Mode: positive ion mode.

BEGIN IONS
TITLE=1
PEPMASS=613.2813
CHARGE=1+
81.0698 10 C6H9+
95.0855 9 C7H11+
105.0699 9 C8H9+
107.0854 10 C8H11+
119.0855 9 C9H11+
126.0218 61 C2H8NO3S+
145.1007 8 C11H13+
157.1014 8 C12H13+
159.1167 12 C12H15+
171.1166 7 C13H15+
185.1324 10 C14H17+
199.1479 14 C15H19+
208.0637 14 C7H14NO4S+
209.1322 19
213.1637 10 C16H21+
227.1429 16 C16H19O+
319.2416 19
337.2516 36
462.2663 100
480.2769 52
498.2876 41
516.2972 17 C26H46NO7S+ (loss of H3NO3S)
END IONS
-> Ion formula C26H49N2O10S2+; adduct and structure open. Estimated probability 0.97. RT = 6.0 min

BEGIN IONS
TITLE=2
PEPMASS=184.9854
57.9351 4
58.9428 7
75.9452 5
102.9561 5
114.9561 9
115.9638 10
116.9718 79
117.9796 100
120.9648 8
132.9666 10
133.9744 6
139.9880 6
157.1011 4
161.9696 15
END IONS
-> Likely inorganic or metal-containing ion. Estimated probability 0.80. RT = 6.0 min

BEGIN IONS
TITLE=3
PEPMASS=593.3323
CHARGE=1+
124.0756 22 C7H10NO+
136.0756 5 C8H10NO+
138.0911 6 C8H12NO+
164.0703 6 C9H10NO2+
180.1017 100 C10H14NO2+
303.1698 50 C17H23N2O3+
343.1647 5 C19H23N2O4+
344.1718 5
468.2485 8 C26H34N3O5+
END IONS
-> Likely Urobilinogen, CCC1=C(C)C(Cc2[nH]c(Cc3[nH]c(CC4NC(=O)C(C)=C4CC)c(C)c3CCC(=O)O)c(CCC(=O)O)c2C)NC1=O (C33H44N4O6, [M+H]+). Likely class: Tetrapyrroles and derivatives. Estimated probability 0.71. RT = 6.0 min.
Candidates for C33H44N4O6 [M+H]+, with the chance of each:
  0.71 Urobilinogen, CCC1=C(C)C(Cc2[nH]c(Cc3[nH]c(CC4NC(=O)C(C)=C4CC)c(C)c3CCC(=O)O)c(CCC(=O)O)c2C)NC1=O
  0.06 CCC1=C(C)C(Cc2[nH]c(Cc3[nH]c(CC4NC(=O)C(CC)=C4C)c(C)c3CCC(=O)O)c(CCC(=O)O)c2C)NC1=O
  0.23 something else

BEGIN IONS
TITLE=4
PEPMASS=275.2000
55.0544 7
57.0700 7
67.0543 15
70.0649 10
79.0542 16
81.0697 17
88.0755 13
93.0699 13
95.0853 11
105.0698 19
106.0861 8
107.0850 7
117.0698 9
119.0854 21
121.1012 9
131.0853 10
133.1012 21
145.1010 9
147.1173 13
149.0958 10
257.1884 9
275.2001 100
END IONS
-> Losses from the precursor: H2O to 257.1884. Small ions: 149.0958 C10H13O+, 147.1173 C11H15+, 145.1010 C11H13+, 133.1012 C10H13+, 131.0853 C10H11+, 121.1012 C9H13+, 119.0854 C9H11+, 117.0698 C9H9+, 107.0850 C8H11+, 105.0698 C8H9+, 95.0853 C7H11+, 93.0699 C7H9+, 81.0697 C6H9+, 79.0542 C6H7+, 70.0649 C4H8N+, 67.0543 C5H7+, 57.0700 C4H9+, 55.0544 C4H7+. No confident formula. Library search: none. RT = 6.0 min

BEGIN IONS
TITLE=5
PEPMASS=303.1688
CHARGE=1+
73.0283 8 C3H5O2+
81.0697 5 C6H9+
88.0755 5 C4H10NO+
96.0806 7 C6H10N+
120.0807 8 C8H10N+
121.0883 5
124.0756 31 C7H10NO+
138.0909 7 C8H12NO+
180.1017 100 C10H14NO2+
230.2477 4
303.1690 12 precursor
END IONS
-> C17H23N2O3+; most likely C17H22N2O3 as [M+H]+. No structure assigned. Estimated probability 0.75. RT = 6.0 min

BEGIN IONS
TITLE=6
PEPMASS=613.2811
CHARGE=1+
95.0855 9 C7H11+
105.0699 10 C8H9+
107.0854 10 C8H11+
119.0855 10 C9H11+
126.0218 68 C2H8NO3S+
145.1011 10 C11H13+
157.1010 12 C12H13+
159.1167 12 C12H15+
171.1165 9 C13H15+
185.1326 11 C14H17+
199.1478 13 C15H19+
208.0636 14 C7H14NO4S+
209.1324 23
213.1639 12 C16H21+
227.1429 18 C16H19O+
227.1785 10 C17H23+
319.2411 20
337.2519 36
462.2663 100
480.2768 53
498.2874 37
516.2978 14 C26H46NO7S+ (loss of H3NO3S)
END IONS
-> Ion formula C26H49N2O10S2+; adduct and structure open. Likely class: Steroids and steroid derivatives. Estimated probability 0.97. RT = 6.0 min

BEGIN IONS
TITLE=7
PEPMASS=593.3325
120.0807 5 C8H10N+
124.0756 21 C7H10NO+
136.0756 5 C8H10NO+
138.0914 6 C8H12NO+
164.0705 6 C9H10NO2+
180.1018 100 C10H14NO2+
285.1591 4 C17H21N2O2+
303.1700 54 C17H23N2O3+
343.1646 8 C19H23N2O4+
344.1721 9
468.2481 7 C26H34N3O5+
593.3316 7 precursor
END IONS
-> Likely Urobilinogen, CCC1=C(C)C(Cc2[nH]c(Cc3[nH]c(CC4NC(=O)C(C)=C4CC)c(C)c3CCC(=O)O)c(CCC(=O)O)c2C)NC1=O (C33H44N4O6, [M+H]+). Estimated probability 0.71. RT = 6.1 min.
Candidates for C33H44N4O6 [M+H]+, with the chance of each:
  0.71 Urobilinogen, CCC1=C(C)C(Cc2[nH]c(Cc3[nH]c(CC4NC(=O)C(C)=C4CC)c(C)c3CCC(=O)O)c(CCC(=O)O)c2C)NC1=O
  0.06 CCC1=C(C)C(Cc2[nH]c(Cc3[nH]c(CC4NC(=O)C(CC)=C4C)c(C)c3CCC(=O)O)c(CCC(=O)O)c2C)NC1=O
  0.23 something else

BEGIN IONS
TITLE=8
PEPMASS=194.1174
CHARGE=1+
58.0653 23 C3H8N+
92.0493 10 C6H6N+
107.0490 10 C7H7O+ (loss of C4H9NO)
135.0440 85 C8H7O2+ (loss of C3H9N)
149.0595 8 C9H9O2+ (loss of C2H7N)
152.1071 60 C9H14NO+ (loss of C2H2O)
180.1015 20 C10H14NO2+ (loss of CH2)
194.1175 100 precursor
END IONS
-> C11H16NO2+; most likely C11H15NO2 as [M+H]+. No structure assigned. Estimated probability 0.79. RT = 6.1 min

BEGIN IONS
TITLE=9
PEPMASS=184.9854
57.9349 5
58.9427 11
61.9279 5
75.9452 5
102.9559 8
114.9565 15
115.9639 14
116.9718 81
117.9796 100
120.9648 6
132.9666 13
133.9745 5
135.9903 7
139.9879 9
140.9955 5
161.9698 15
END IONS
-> Likely inorganic or metal-containing ion. Estimated probability 0.80. RT = 6.1 min

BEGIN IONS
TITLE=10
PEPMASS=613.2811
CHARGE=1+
81.0697 8 C6H9+
95.0854 8 C7H11+
105.0698 11 C8H9+
107.0855 9 C8H11+
119.0854 11 C9H11+
126.0218 63 C2H8NO3S+
133.1009 8 C10H13+
145.1011 8 C11H13+
157.1012 10 C12H13+
159.1168 14 C12H15+
185.1322 9 C14H17+
199.1477 13 C15H19+
208.0636 13 C7H14NO4S+
209.1324 19
213.1639 10 C16H21+
227.1427 16 C16H19O+
319.2417 17
337.2518 35
462.2664 100
480.2768 56
498.2878 43
516.2988 15 C26H46NO7S+ (loss of H3NO3S)
END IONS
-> Ion formula C26H49N2O10S2+; adduct and structure open. Likely class: Steroids and steroid derivatives. Estimated probability 0.97. RT = 6.1 min

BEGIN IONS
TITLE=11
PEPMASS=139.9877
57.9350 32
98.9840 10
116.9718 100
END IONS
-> Likely inorganic or metal-containing ion. Estimated probability 0.80. RT = 6.1 min

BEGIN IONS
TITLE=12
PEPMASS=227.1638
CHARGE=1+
55.0545 8 C4H7+
67.0542 15 C5H7+
69.0698 5 C5H9+
71.0491 100 C4H7O+
79.0543 7 C6H7+
81.0698 29 C6H9+
93.0697 18 C7H9+
95.0853 13 C7H11+
100.1119 12
107.0855 10 C8H11+
116.9717 5
117.0697 4 C9H9+
133.1005 6 C10H13+ (loss of C3H10O3)
135.1166 10 C10H15+ (loss of C3H8O3)
149.1332 7 C11H17+ (loss of C2H6O3)
159.1166 8 C12H15+ (loss of CH8O3)
177.1282 5 C12H17O+ (loss of CH6O2)
END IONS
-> A weak lead: FA 12:2;O methyl ester, C13H22O3, [M+H]+. Estimated probability 0.59. RT = 6.1 min

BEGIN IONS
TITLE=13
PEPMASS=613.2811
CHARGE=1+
81.0697 8 C6H9+
95.0854 8 C7H11+
105.0698 10 C8H9+
107.0854 10 C8H11+
119.0855 9 C9H11+
126.0219 63 C2H8NO3S+
145.1013 10 C11H13+
157.1008 10 C12H13+
159.1168 12 C12H15+
185.1323 8 C14H17+
199.1483 14 C15H19+
208.0631 16 C7H14NO4S+
209.1320 21
213.1636 10 C16H21+
227.1428 13 C16H19O+
227.1786 7 C17H23+
319.2417 17
337.2517 34
462.2663 100
480.2767 49
498.2873 39
516.2985 15 C26H46NO7S+ (loss of H3NO3S)
END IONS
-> Ion formula C26H49N2O10S2+; adduct and structure open. Likely class: Steroids and steroid derivatives. Estimated probability 0.97. RT = 6.2 min

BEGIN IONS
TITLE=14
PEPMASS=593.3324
120.0809 5 C8H10N+
124.0757 21 C7H10NO+
136.0750 6 C8H10NO+
138.0912 5 C8H12NO+
164.0703 7 C9H10NO2+
180.1017 100 C10H14NO2+
285.1582 9
303.1701 46 C17H23N2O3+
343.1646 14 C19H23N2O4+
344.1721 22 C19H24N2O4+•
468.2490 11 C26H34N3O5+
593.3315 19 precursor
END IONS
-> Likely Urobilinogen, CCC1=C(C)C(Cc2[nH]c(Cc3[nH]c(CC4NC(=O)C(C)=C4CC)c(C)c3CCC(=O)O)c(CCC(=O)O)c2C)NC1=O (C33H44N4O6, [M+H]+). Estimated probability 0.71. RT = 6.2 min.
Candidates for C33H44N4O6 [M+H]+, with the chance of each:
  0.71 Urobilinogen, CCC1=C(C)C(Cc2[nH]c(Cc3[nH]c(CC4NC(=O)C(C)=C4CC)c(C)c3CCC(=O)O)c(CCC(=O)O)c2C)NC1=O
  0.06 CCC1=C(C)C(Cc2[nH]c(Cc3[nH]c(CC4NC(=O)C(CC)=C4C)c(C)c3CCC(=O)O)c(CCC(=O)O)c2C)NC1=O
  0.23 something else

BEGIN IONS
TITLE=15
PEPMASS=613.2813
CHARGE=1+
95.0855 10 C7H11+
105.0698 9 C8H9+
107.0855 11 C8H11+
119.0854 10 C9H11+
126.0219 66 C2H8NO3S+
133.1012 8 C10H13+
145.1010 8 C11H13+
157.1012 10 C12H13+
159.1167 13 C12H15+
183.1169 8 C14H15+
185.1323 10 C14H17+
199.1481 12 C15H19+
208.0637 13 C7H14NO4S+
209.1322 21
213.1636 12 C16H21+
227.1433 16 C16H19O+
319.2410 20
337.2520 38
462.2667 100
480.2771 58
498.2876 39
516.2983 18 C26H46NO7S+ (loss of H3NO3S)
END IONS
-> Ion formula C26H49N2O10S2+; adduct and structure open. Likely class: Steroids and steroid derivatives. Estimated probability 0.97. RT = 6.2 min

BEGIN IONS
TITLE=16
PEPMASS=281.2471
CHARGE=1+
55.0544 64 C4H7+
67.0542 66 C5H7+
69.0698 87 C5H9+
79.0541 43 C6H7+
81.0698 83 C6H9+
83.0853 73 C6H11+
93.0698 54 C7H9+
95.0854 71 C7H11+
97.1011 51 C7H13+
105.0698 23 C8H9+
107.0854 40 C8H11+
109.1010 31 C8H13+
119.0854 30 C9H11+
121.1011 62 C9H13+
133.1010 37 C10H13+
135.1167 32 C10H15+
137.0960 30 C9H13O+
147.1166 24 C11H15+
151.1117 26 C10H15O+
249.1844 100
263.2363 26 C18H31O+ (loss of H2O)
281.2468 26 precursor
END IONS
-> Ion formula C18H33O2+; adduct and structure open. Estimated probability 1.00. RT = 6.2 min

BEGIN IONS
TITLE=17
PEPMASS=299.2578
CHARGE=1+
55.0544 80 C4H7+
57.0701 23 C4H9+
67.0542 74 C5H7+
69.0699 96 C5H9+
79.0541 39 C6H7+
81.0697 87 C6H9+
83.0854 83 C6H11+
93.0698 67 C7H9+
95.0854 75 C7H11+
97.1011 60 C7H13+
105.0698 29 C8H9+
107.0853 44 C8H11+
109.1010 34 C8H13+
111.1167 25 C8H15+
119.0851 28 C9H11+
121.1011 65 C9H13+
133.1011 29 C10H13+
135.1167 31 C10H15+
147.1164 24 C11H15+
151.1120 23 C10H15O+
249.1842 100
263.2364 25 C18H31O+ (loss of 2 H2O)
END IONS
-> Ion formula C18H35O3+; adduct and structure open. Estimated probability 1.00. RT = 6.2 min

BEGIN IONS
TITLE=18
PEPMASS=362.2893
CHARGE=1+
55.0544 22 C4H7+
67.0542 67 C5H7+
69.0699 9 C5H9+
71.0491 100 C4H7O+
71.0854 14 C5H11+
81.0700 51 C6H9+
83.0854 20 C6H11+
93.0700 13 C7H9+
95.0854 15 C7H11+
97.1011 30 C7H13+
99.0804 11 C6H11O+
107.0853 14 C8H11+
109.1012 42 C8H13+
121.1014 8 C9H13+
123.1168 13 C9H15+
125.0963 19 C8H13O+
135.1170 9 C10H15+
155.1063 13 C9H15O2+
155.1431 75 C10H19O+
173.1172 71 C9H17O3+
189.1117 24 C9H17O4+
277.2159 30 C18H29O2+ (loss of CH11NO3)
END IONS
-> A weak lead: FA 19:1;O3, C19H36O5, [M+NH4]+. Estimated probability 0.66. RT = 6.2 min

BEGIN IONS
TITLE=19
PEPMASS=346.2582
55.0544 9 C4H7+
57.0700 7 C4H9+
67.0544 22 C5H7+
69.0700 12 C5H9+
73.0283 100 C3H5O2+
79.0541 13 C6H7+
81.0698 19 C6H9+
83.0853 8 C6H11+
91.0611 10
93.0698 15 C7H9+
95.0854 19 C7H11+
97.1011 9 C7H13+
107.0851 8 C8H11+
109.1005 8 C8H13+
119.0854 6 C9H11+
121.1010 11 C9H13+
123.1172 7 C9H15+
133.1011 7 C10H13+
275.2001 11 C18H27O2+ (loss of H9NO3)
293.2112 56 C18H29O3+ (loss of 2 H2O + NH3)
311.2219 27 C18H31O4+ (loss of H2O + NH3)
346.2573 49 precursor
END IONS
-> Ion formula C18H36NO5+; adduct and structure open. A better scan would help confirm this. Estimated probability 0.97. RT = 6.2 min

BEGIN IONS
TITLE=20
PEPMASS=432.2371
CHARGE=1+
67.0542 5 C5H7+
69.0334 10 C4H5O+
81.0695 6 C6H9+
91.0610 6
93.0697 13 C7H9+
95.0855 5 C7H11+
105.0698 100 C8H9+
111.0437 4 C6H7O2+
121.0646 26 C8H9O+
267.1216 5 C14H19O5+
387.1786 5 C22H27O6+ (loss of C2H7N)
414.3070 4
END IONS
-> Best ion formula, uncertain: C24H34NO6+. Estimated probability 0.85. RT = 6.2 min

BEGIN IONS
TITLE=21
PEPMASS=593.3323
120.0807 4 C8H10N+
124.0755 23 C7H10NO+
136.0755 7 C8H10NO+
138.0905 5 C8H12NO+
164.0703 6 C9H10NO2+
180.1017 100 C10H14NO2+
285.1587 13 C17H21N2O2+
303.1699 55 C17H23N2O3+
343.1631 14
344.1728 24 C19H24N2O4+•
468.2487 10 C26H34N3O5+
593.3324 21 precursor
END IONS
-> Likely Urobilinogen, CCC1=C(C)C(Cc2[nH]c(Cc3[nH]c(CC4NC(=O)C(C)=C4CC)c(C)c3CCC(=O)O)c(CCC(=O)O)c2C)NC1=O (C33H44N4O6, [M+H]+). Estimated probability 0.71. RT = 6.2 min.
Candidates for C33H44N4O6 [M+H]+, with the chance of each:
  0.71 Urobilinogen, CCC1=C(C)C(Cc2[nH]c(Cc3[nH]c(CC4NC(=O)C(C)=C4CC)c(C)c3CCC(=O)O)c(CCC(=O)O)c2C)NC1=O
  0.06 CCC1=C(C)C(Cc2[nH]c(Cc3[nH]c(CC4NC(=O)C(CC)=C4C)c(C)c3CCC(=O)O)c(CCC(=O)O)c2C)NC1=O
  0.23 something else

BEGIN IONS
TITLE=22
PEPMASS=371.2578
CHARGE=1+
55.0543 13 C4H7+
67.0541 15 C5H7+
79.0540 13 C6H7+
81.0697 31 C6H9+
83.0490 13 C5H7O+
91.0605 13
93.0696 22 C7H9+
95.0853 28 C7H11+
97.0647 42 C6H9O+
105.0698 22 C8H9+
107.0855 15 C8H11+
109.0647 54 C7H9O+
109.1009 12 C8H13+
119.0855 17 C9H11+
121.1011 11 C9H13+
123.0805 16 C8H11O+
131.0855 10 C10H11+
133.1010 11 C10H13+
228.0471 11
335.2328 14
353.2445 55
371.2570 100 precursor
END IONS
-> C24H35O3+; most likely C24H34O3 as [M+H]+. No structure assigned. Likely class: Steroids and steroid derivatives. A better scan would help confirm this. Estimated probability 0.78. RT = 6.3 min.
Candidates, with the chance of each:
  0.36 3-oxochola-4,6-dien-24-oate, CC(CCC(=O)O)C1CCC2C3C=CC4=CC(=O)CCC4(C)C3CCC12C as [M+H]+
  0.06 CCC1CC2=CC(=O)CCC2(C)C2CCC3(C)C(CCC34CCC(=O)O4)C12 as [M+H]+
  0.05 12beta-Hydroxy-3-oxochol-4-en-24-oic Acid, CC(CCC(=O)O)C1CCC2C3CCC4=CC(=O)CCC4(C)C3CC(O)C12C as [M+H-H2O]+
  0.04 C=CCC1CC2=CC(=O)CCC2(C)C2CCC3(C)C(CC(=O)O)CCC3C12 as [M+H]+
  0.49 something else

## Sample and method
Organism: Mus musculus
Mass spectrometer: Q Exactive
Sample: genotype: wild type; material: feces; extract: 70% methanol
Dataset: BAAT knockout mouse metabolome
